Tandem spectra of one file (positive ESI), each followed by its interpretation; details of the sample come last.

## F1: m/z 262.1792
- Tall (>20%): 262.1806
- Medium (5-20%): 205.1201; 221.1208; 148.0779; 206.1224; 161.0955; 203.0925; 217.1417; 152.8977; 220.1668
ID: Tentative composition C16H24NO2+. RT = 871 s

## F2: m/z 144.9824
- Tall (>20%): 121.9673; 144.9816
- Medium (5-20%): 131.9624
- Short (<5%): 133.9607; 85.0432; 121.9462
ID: Reads as inorganic or metal-containing ion. (p = 0.80). RT = 874 s

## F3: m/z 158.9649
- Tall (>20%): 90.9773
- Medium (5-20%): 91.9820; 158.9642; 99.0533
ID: Reads as salt cluster ion (C2H2O4Na3+). A better scan would help confirm this. (p = 0.89). RT = 875 s

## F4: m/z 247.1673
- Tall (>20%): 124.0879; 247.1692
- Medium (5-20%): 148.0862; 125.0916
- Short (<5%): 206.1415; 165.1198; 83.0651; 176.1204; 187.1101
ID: Tentative composition C12H19N6+. A better scan would help confirm this. RT = 877 s

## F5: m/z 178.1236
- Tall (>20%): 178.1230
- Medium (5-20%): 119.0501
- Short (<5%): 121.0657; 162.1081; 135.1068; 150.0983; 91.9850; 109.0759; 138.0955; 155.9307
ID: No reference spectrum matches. No formula scored well. Neutral losses: C3H9N to 119.0501. RT = 877 s

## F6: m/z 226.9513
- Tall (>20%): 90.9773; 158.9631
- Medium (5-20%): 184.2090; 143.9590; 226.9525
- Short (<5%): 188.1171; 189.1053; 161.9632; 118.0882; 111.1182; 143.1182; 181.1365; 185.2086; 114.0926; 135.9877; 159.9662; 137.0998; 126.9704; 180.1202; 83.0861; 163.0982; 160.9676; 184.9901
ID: Reads as salt cluster ion (C3HO4F3Na3+). (p = 0.97). RT = 878 s

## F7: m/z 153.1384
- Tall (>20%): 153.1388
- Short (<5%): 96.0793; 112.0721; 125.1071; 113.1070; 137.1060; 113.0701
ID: Ion formula C9H17N2+; adduct and structure open. RT = 879 s

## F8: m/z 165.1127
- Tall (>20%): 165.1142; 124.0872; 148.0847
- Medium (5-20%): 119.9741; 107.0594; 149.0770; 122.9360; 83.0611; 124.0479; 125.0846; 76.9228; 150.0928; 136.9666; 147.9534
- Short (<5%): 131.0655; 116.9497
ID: Ion formula C8H13N4+; adduct and structure open. A better scan would help confirm this. RT = 881 s

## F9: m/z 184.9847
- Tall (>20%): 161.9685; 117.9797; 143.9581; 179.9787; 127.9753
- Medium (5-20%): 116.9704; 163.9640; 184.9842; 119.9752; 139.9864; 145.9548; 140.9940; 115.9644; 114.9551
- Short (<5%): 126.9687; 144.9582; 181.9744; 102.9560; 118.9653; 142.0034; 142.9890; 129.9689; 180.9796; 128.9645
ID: Reads as inorganic or metal-containing ion. (p = 0.80). RT = 881 s

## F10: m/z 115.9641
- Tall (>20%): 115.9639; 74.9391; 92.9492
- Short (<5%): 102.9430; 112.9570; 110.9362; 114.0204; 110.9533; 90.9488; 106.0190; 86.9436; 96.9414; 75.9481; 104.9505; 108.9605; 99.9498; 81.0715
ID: Reads as inorganic or metal-containing ion. (p = 0.80). RT = 884 s

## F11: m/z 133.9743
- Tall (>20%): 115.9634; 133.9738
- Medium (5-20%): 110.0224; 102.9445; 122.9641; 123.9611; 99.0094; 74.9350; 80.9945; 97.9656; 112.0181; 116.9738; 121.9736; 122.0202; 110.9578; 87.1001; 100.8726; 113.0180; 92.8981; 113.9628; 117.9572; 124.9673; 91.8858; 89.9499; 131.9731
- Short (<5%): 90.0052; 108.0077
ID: Reads as inorganic or metal-containing ion. (p = 0.65). RT = 884 s

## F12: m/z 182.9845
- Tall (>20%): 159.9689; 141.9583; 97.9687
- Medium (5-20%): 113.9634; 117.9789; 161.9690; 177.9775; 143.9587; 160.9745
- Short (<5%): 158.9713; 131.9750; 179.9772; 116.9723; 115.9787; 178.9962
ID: Reads as inorganic or metal-containing ion. (p = 0.80). RT = 886 s

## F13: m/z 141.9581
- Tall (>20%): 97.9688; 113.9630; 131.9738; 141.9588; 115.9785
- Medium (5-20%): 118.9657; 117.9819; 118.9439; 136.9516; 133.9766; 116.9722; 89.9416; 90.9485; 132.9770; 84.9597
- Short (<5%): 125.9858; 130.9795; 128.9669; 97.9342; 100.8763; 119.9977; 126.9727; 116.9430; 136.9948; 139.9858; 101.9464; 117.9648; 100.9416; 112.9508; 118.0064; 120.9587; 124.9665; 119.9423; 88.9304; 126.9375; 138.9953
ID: Reads as inorganic or metal-containing ion. (p = 0.80). RT = 886 s

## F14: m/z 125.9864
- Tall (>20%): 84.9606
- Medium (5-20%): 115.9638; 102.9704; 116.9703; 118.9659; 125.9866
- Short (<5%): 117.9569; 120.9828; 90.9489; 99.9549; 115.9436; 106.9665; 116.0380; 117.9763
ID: Reads as inorganic or metal-containing ion. (p = 0.80). RT = 887 s

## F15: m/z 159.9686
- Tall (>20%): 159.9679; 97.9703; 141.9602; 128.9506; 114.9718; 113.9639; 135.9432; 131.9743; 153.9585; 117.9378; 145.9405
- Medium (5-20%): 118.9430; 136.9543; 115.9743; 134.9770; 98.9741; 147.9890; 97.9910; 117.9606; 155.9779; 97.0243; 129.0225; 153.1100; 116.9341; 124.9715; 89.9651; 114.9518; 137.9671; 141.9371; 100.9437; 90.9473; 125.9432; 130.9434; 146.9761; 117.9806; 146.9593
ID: Reads as inorganic or metal-containing ion. (p = 0.80). RT = 889 s

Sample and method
Organism: Mus musculus
Acquired on: maXis
Preparation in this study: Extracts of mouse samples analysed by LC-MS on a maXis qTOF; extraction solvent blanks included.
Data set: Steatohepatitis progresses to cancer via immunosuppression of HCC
